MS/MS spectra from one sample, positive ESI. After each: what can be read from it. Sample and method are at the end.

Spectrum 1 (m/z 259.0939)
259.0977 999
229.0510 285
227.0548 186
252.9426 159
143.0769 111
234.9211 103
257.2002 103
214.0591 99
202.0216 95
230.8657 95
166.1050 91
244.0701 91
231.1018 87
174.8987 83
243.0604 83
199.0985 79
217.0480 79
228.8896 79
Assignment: Ion formula C15H15O4+; adduct and structure open. A better scan would help confirm this. Retention 10.3 min.

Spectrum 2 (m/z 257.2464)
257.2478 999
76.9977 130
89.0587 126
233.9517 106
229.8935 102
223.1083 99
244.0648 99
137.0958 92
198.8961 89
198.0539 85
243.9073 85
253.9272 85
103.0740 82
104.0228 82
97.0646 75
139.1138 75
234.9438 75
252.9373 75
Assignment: Ion formula C16H33O2+; adduct and structure open. A better scan would help confirm this. Retention 10.1 min.

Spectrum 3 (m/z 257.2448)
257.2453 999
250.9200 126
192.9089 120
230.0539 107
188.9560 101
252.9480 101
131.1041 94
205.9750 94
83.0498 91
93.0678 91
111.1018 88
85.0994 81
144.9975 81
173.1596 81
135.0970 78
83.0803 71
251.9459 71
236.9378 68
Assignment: Best ion formula, uncertain: C16H33O2+. A better scan would help confirm this. Retention 10.1 min.

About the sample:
Instrument: maXis 4G
Study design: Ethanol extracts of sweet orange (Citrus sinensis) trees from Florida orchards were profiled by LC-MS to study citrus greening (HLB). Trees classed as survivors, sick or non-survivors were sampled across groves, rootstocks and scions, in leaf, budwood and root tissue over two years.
Run type: blank
Dataset: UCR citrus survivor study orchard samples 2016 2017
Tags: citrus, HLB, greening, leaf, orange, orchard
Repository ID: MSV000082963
